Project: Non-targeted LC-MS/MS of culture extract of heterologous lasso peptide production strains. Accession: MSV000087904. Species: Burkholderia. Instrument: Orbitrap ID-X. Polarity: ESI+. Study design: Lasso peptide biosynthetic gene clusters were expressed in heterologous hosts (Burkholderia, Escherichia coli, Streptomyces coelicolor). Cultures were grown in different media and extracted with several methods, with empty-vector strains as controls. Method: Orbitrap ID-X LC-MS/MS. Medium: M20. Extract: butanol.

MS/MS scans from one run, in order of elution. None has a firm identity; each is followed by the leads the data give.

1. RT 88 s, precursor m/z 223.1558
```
110.0713: 999 C5H8N3+
178.1343: 231 C10H16N3+ loss of CH3NO
95.0603: 170 C5H7N2+
86.0963: 101 C5H12N+
83.0603: 70 C4H7N2+
93.0698: 52 C7H9+
93.0445: 50 C5H5N2+
107.0854: 49 C8H11+
55.0541: 44 C4H7+
67.0544: 38
109.0636: 35
121.1013: 34
116.9661: 33
79.0541: 32
```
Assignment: Tentatively 2-amino-N-cyclopentyl-3-(1H-imidazol-5-yl)propanamide, NC(Cc1cnc[nH]1)C(=O)NC1CCCC1 or a related isomer (C11H18N4O, [M+H]+). Likely class: Carboxylic acids and derivatives. Confidence 0.52.
Candidates for C11H18N4O [M+H]+, with the chance of each: 2-amino-N-cyclopentyl-3-(1H-imidazol-5-yl)propanamide, NC(Cc1cnc[nH]1)C(=O)NC1CCCC1 0.16 | 2-(cyclopentylamino)-3-(1H-imidazol-5-yl)propanamide, NC(=O)C(Cc1cnc[nH]1)NC1CCCC1 0.11 | 2-amino-3-(1H-imidazol-5-yl)-1-piperidin-1-ylpropan-1-one, NC(Cc1cnc[nH]1)C(=O)N1CCCCC1 0.05 | other 0.68

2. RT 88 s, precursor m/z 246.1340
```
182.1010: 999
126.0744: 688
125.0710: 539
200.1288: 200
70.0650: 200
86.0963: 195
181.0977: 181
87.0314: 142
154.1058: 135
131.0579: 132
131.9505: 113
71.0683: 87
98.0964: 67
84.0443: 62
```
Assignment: The ion is C11H20NO5+. A better scan would help confirm this.

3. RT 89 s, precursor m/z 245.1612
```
125.0710: 999 C6H9N2O+
181.0976: 928 C9H13N2O2+ loss of CH8N2O
70.0650: 265 C4H8N+
153.1025: 167 C8H13N2O+ loss of C2H8N2O2
84.0443: 53 C4H6NO+
158.0927: 30
153.0661: 23
116.0706: 23
102.0549: 22
115.0866: 20
60.0556: 18
227.0857: 17
74.0600: 16
186.1130: 16
```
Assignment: C10H21N4O3+; most likely C10H20N4O3 as [M+H]+. No structure assigned. Likely class: Carboxylic acids and derivatives. Confidence 0.82.

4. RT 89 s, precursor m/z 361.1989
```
175.1205: 999
159.0929: 754
70.0654: 510 C4H8N+
116.0714: 230 C5H10NO2+
198.0895: 194 C11H10N4+•
140.0691: 182 C5H8N4O+•
361.2017: 163 precursor
158.0939: 157
299.1544: 134
132.0818: 111
130.0657: 106 C9H8N+
100.0508: 96 C3H6N3O+
170.0599: 90 C11H8NO+
138.0666: 74 C6H8N3O+
```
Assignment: Tentatively tryptophylarginine, NC(N)=NCCCC(NC(=O)C(N)Cc1c[nH]c2ccccc12)C(=O)O or a related isomer (C17H24N6O3, [M+H]+). Confidence 0.53.
Candidates for C17H24N6O3 [M+H]+, with the chance of each: tryptophylarginine, NC(N)=NCCCC(NC(=O)C(N)Cc1c[nH]c2ccccc12)C(=O)O 0.53 | N=C(N)NCCCC(N)C(=O)NC(Cc1c[nH]c2ccccc12)C(=O)O 0.10 | other 0.37

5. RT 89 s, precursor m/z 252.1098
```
110.0712: 999 C5H8N3+
111.0746: 647
136.0618: 389 C5H6N5+
179.1374: 205
86.0963: 156
87.0997: 87
82.0524: 84
224.1591: 66
167.0645: 61
178.1344: 57
166.0614: 48 C7H8N3O2+ loss of C3H6N2O
95.0602: 42 C5H7N2+
83.0557: 40
98.0600: 39
```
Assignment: C10H14N5O3+; most likely C10H13N5O3 as [M+H]+. No structure assigned. Confidence 0.73.

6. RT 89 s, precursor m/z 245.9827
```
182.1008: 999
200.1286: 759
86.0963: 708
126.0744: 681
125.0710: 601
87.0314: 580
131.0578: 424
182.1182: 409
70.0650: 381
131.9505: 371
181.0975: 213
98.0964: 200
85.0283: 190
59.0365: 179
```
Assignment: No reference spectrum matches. No confident formula.

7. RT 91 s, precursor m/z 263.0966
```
117.0170: 999
149.0825: 730 C7H9N4+
122.0713: 501 C6H8N3+
55.0542: 456 C4H7+
234.0743: 453
69.0698: 450 C5H9+
95.0853: 325 C7H11+
81.0698: 310 C6H9+
83.0854: 304 C6H11+
57.0697: 294 C4H9+
81.0447: 244 C4H5N2+
67.0542: 232 C5H7+
131.9507: 232
121.1013: 210 C9H13+
```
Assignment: Ion formula probably C12H15N4OS+. A better scan would help confirm this. Confidence 0.85.

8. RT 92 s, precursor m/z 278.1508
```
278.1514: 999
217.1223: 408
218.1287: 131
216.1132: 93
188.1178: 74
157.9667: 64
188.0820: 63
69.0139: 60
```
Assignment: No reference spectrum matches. Tentative formulas, best first: C14H20N3O3+, score 0.76. The first would be C14H19N3O3 as [M+H]+. Under C14H20N3O3+: assigned ions: 218.1287 C12H16N3O+, 216.1132 C12H14N3O+, 188.1178 C11H14N3+, 188.0820 C10H10N3O+. Neutral losses: C2H4O2 to 218.1287.

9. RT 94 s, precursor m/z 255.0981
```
98.0964: 999 C6H12N+
144.1020: 884
123.0553: 382 C6H7N2O+
85.0283: 138 C4H5O2+
171.1131: 72 C8H15N2O2+ loss of C3O3
125.1075: 67 C7H13N2+
73.0282: 51 C3H5O2+
70.0650: 49 C4H8N+
143.1185: 40
95.0853: 36
197.0928: 36
169.0974: 34
81.0698: 32
72.0807: 29
```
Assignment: Tentatively Nicotinamide riboside, NC(=O)c1ccc[n+](C2OC(CO)C(O)C2O)c1 or a related isomer (C11H15N2O5, [M]+). Confidence 0.60.
Candidates for C11H15N2O5 [M]+, with the chance of each: Nicotinamide riboside, NC(=O)c1ccc[n+](C2OC(CO)C(O)C2O)c1 0.43 | NC(=O)c1ccc[n+](C2(CO)OCC(O)C2O)c1 0.08 | other 0.49

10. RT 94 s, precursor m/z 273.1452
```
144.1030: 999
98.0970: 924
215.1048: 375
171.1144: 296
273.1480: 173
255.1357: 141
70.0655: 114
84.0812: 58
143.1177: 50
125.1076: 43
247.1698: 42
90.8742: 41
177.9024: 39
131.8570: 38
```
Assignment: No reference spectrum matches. No confident formula. Neutral losses: C5H7NO3 to 144.1030, C8H13NO5 to 70.0655. Small ions: 98.0970 C6H12N+, 84.0812 C5H10N+, 70.0655 C4H8N+.

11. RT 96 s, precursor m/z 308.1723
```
195.1129: 999 C10H15N2O2+
167.1180: 385 C9H15N2O+
308.1720: 237 precursor
70.0651: 195 C4H8N+
125.0710: 191 C6H9N2O+
98.0600: 173 C5H8NO+
166.0977: 81 C8H12N3O+
194.1289: 34
114.0661: 21
122.0965: 16
177.1025: 13
206.0672: 12
239.1142: 11
```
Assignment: C14H22N5O3+; most likely C14H21N5O3 as [M+H]+. No structure assigned. Confidence 0.77.

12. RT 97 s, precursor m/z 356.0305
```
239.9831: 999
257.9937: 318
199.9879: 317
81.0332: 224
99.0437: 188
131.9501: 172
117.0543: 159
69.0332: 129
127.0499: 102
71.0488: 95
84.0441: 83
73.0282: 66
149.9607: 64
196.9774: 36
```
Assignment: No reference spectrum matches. Tentative formulas, best first: C11H10N5O7S+, score 0.36. Small ions: 127.0499 C5H7N2O2+, 117.0543 C5H9O3+, 84.0441 C4H6NO+, 73.0282 C3H5O2+.

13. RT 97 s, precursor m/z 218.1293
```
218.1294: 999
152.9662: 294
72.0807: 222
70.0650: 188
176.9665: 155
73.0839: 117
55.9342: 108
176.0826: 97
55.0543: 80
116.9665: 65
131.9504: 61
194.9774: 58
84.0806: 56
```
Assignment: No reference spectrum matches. No confident formula. Neutral losses: C3H6 to 176.0826. Small ions: 84.0806 C5H10N+, 72.0807 C4H10N+, 70.0650 C4H8N+, 55.0543 C4H7+. Often a marker: 84.0806 (lysine or pipecolate immonium), 70.0650 (proline immonium); isomers are possible.

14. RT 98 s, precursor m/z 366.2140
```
110.0720: 999 C5H8N3+
251.1527: 417 C14H21NO3+•
166.0626: 379 C9H10O3+•
234.1264: 250
86.0969: 175 C5H12N+
235.1209: 114 C13H17NO3+•
223.1584: 96
178.1352: 93
70.0655: 66 C4H8N+
195.1133: 65 C10H15N2O2+
156.0782: 59
138.0675: 51
253.1318: 41
255.0147: 40
```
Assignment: Tentatively CC(C)CC(N)C(=O)NC(Cc1cnc[nH]1)C(=O)N1CCCC1C(=O)O or a related isomer (C17H27N5O4, [M+H]+). Confidence 0.52.
Candidates for C17H27N5O4 [M+H]+, with the chance of each: CC(C)CC(N)C(=O)NC(Cc1cnc[nH]1)C(=O)N1CCCC1C(=O)O 0.36 | CCC(C)C(N)C(=O)NC(Cc1cnc[nH]1)C(=O)N1CCCC1C(=O)O 0.17 | other 0.47

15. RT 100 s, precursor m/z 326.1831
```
195.1129: 999 C10H15N2O2+
167.1181: 314 C9H15N2O+
125.0711: 124 C6H9N2O+
70.0651: 114 C4H8N+
98.0601: 105 C5H8NO+
194.1289: 84 C10H16N3O+
294.1562: 82 C13H20N5O3+ loss of CH4O
308.1719: 56 C14H22N5O3+ loss of H2O
238.1195: 52 C11H16N3O3+ loss of C3H8N2O
326.1821: 46 precursor
100.0507: 41 C3H6N3O+
152.0817: 31
165.1022: 24
277.1291: 16
```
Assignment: C14H24N5O4+; most likely C14H23N5O4 as [M+H]+. No structure assigned. Likely class: Carboxylic acids and derivatives. Confidence 0.87.

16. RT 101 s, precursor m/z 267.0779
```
120.0806: 999 C8H10N+
203.0792: 543 C9H12N2NaO2+ loss of CH4OS
267.0778: 277 precursor
176.0555: 159 C7H9N2NaO2+•
95.0853: 51 C7H11+
124.0869: 49
70.0649: 43 C4H8N+
123.0786: 42 C6H12NaO+
74.0598: 35
84.0801: 29
55.0542: 28
137.0453: 25
67.0540: 25
57.0698: 23
```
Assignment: Tentatively Cyclo(L-Pro-OMet), C[S+]([O-])CCC1NC(=O)C2CCCN2C1=O or a related isomer (C10H16N2O3S, [M+Na]+). This ion alone may not settle the call. Confidence 0.51.

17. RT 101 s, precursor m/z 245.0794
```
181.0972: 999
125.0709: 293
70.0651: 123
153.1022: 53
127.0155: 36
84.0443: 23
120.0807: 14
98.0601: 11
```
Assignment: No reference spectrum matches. No confident formula. Small ions: 153.1022 C8H13N2O+, 125.0709 C6H9N2O+, 70.0651 C4H8N+.

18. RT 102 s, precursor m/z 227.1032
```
70.0650: 999 C4H8N+
84.0442: 273 C4H6NO+
95.0854: 116 C7H11+
67.0541: 113 C5H7+
125.0709: 113 C6H9N2O+
81.0697: 96 C6H9+
55.0541: 94 C4H7+
69.0697: 80 C5H9+
93.0697: 62 C7H9+
107.0854: 54 C8H11+
79.0541: 44 C6H7+
152.0707: 37
181.0976: 36
109.1011: 34
```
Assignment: Tentatively Cyclo(Pro-Glu), O=C(O)CCC1NC(=O)C2CCCN2C1=O or a related isomer (C10H14N2O4, [M+H]+). Likely class: Carboxylic acids and derivatives. Confidence 0.63.
Candidates for C10H14N2O4 [M+H]+, with the chance of each: Cyclo(Pro-Glu), O=C(O)CCC1NC(=O)C2CCCN2C1=O 0.63 | other 0.37

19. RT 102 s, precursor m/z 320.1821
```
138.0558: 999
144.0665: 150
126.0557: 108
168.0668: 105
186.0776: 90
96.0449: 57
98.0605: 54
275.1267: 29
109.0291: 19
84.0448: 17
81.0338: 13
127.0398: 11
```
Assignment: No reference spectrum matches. No confident formula. Small ions: 98.0605 C5H8NO+, 96.0449 C5H6NO+.

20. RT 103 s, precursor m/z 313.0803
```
120.0808: 999 C8H10N+
166.0536: 620
70.0650: 311 C4H8N+
130.0499: 286 C5H8NO3+
74.0237: 243 C2H4NO2+
164.0343: 187 C8H6NO3+
75.0263: 165
179.0818: 163 C9H11N2O2+
313.0809: 156 precursor
138.0663: 152
249.0880: 122
249.1214: 109
149.0266: 107
169.0973: 84 C8H13N2O2+
```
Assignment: C11H18KN2O6+; most likely C11H18N2O6 as [M+K]+. No structure assigned. This ion alone may not settle the call. Confidence 0.70.

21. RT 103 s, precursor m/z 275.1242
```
138.0550: 999 C7H8NO2+
139.0584: 578
140.0602: 530
96.0443: 203 C5H6NO+
126.0548: 197 C6H8NO2+
84.0443: 171 C4H6NO+
144.0657: 148 C6H10NO3+
146.0703: 137
98.0600: 123 C5H8NO+
145.0691: 109
127.0583: 95
97.0476: 79
109.0284: 72 C6H5O2+
85.0477: 61
```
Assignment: Ion formula probably C11H19N2O6+. Confidence 0.85.
Candidates, with the chance of each: CC(=O)NC1C(O)OC(CO)C(O)C1OC(C)C(N)=O as [M+H-H2O]+ 0.30 | CC(=O)NC1C2OCC(O2)C(O)C1OC(C)C(N)=O as [M+H]+ 0.17 | other 0.53

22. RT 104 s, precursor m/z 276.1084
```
138.0559: 999 C7H8NO2+
139.0593: 434
144.0665: 219 C6H10NO3+
126.0558: 193 C6H8NO2+
96.0449: 156 C5H6NO+
84.0448: 155 C4H6NO+
98.0606: 123 C5H8NO+
145.0699: 71
127.0592: 68
109.0291: 62 C6H5O2+
97.0289: 50 C5H5O2+
97.0483: 46
81.0339: 35
205.0514: 35
```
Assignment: Ion formula probably C11H18NO7+. A better scan would help confirm this. Confidence 0.85.
Candidates, with the chance of each: N-Acetylmuramic Acid, CC(=O)NC1C(O)OC(CO)C(O)C1OC(C)C(=O)O as [M+H-H2O]+ 0.12 | CC(O)=NC1C2OCC(O2)C(O)C1OC(C)C(=O)O as [M+H]+ 0.05 | other 0.83

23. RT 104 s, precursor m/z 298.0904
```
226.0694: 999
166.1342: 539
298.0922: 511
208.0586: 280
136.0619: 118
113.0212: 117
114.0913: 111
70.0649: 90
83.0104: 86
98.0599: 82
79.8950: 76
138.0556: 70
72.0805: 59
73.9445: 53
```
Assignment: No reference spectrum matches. No confident formula. Small ions: 138.0556 C7H8NO2+, 136.0619 C5H6N5+, 114.0913 C6H12NO+, 98.0599 C5H8NO+, 72.0805 C4H10N+, 70.0649 C4H8N+.

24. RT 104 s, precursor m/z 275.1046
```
138.0551: 999 C7H8NO2+
107.0492: 295 C7H7O+
136.0759: 188 C8H10NO+
144.0657: 184 C6H10NO3+
126.0551: 176 C6H8NO2+
84.0443: 158 C4H6NO+
96.0444: 155 C5H6NO+
98.0601: 100 C5H8NO+
109.0285: 42 C6H5O2+
97.0284: 39
168.0661: 36
81.0334: 28
186.0765: 25
119.0493: 24
```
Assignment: Ion formula probably C14H15N2O4+. A better scan would help confirm this. Confidence 0.71.

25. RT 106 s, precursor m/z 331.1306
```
139.0843: 999 C5H12N2NaO+
267.1325: 970 C11H20N2NaO4+ loss of CH4OS
331.1319: 248 precursor
196.0948: 247 C8H15NNaO3+
86.0964: 177 C5H12N+
157.1338: 119 C8H17N2O+
137.0679: 70 C5H10N2NaO+
140.8535: 50
96.0543: 48
190.8255: 44
```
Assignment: C12H24N2NaO5S+; most likely C12H24N2O5S as [M+Na]+. No structure assigned. Confidence 0.86.
Candidates for C12H24N2O5S [M+Na]+, with the chance of each: C[S+]([O-])CCNC(=O)CCNC(=O)C(O)C(C)(C)CO (in silico) 0.14 | other 0.86

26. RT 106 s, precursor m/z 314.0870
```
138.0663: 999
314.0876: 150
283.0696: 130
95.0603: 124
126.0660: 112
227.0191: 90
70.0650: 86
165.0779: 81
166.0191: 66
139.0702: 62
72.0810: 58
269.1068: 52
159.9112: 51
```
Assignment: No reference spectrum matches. No confident formula. Small ions: 138.0663 C6H8N3O+, 126.0660 C5H8N3O+, 95.0603 C5H7N2+, 72.0810 C4H10N+, 70.0650 C4H8N+.

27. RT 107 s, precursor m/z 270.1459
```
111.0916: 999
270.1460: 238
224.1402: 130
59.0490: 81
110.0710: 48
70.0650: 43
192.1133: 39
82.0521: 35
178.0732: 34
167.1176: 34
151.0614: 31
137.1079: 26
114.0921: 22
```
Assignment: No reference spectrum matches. Tentative formulas, best first: C12H20N3O4+, score 0.57. The first would be C12H19N3O4 as [M+H]+. Under C12H20N3O4+: main product ions: 224.1402 C11H18N3O2+, 111.0916 C6H11N2+, 110.0710 C5H8N3+, 70.0650 C4H8N+, 59.0490 C3H7O+. Neutral losses: CH2O2 to 224.1402.

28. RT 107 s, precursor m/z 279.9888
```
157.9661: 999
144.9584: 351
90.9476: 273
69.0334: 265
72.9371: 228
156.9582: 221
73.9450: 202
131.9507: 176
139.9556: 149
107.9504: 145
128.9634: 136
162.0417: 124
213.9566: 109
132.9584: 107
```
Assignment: Likely inorganic or metal-containing ion. Confidence 0.80.

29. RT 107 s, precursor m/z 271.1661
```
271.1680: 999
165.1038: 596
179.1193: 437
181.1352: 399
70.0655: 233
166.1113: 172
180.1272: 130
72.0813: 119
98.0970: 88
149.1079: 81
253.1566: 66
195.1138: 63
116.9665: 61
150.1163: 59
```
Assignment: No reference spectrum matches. No confident formula. Small ions: 149.1079 C9H13N2+, 98.0970 C6H12N+, 72.0813 C4H10N+, 70.0655 C4H8N+. Often a marker: 70.0655 (proline immonium); isomers are possible.
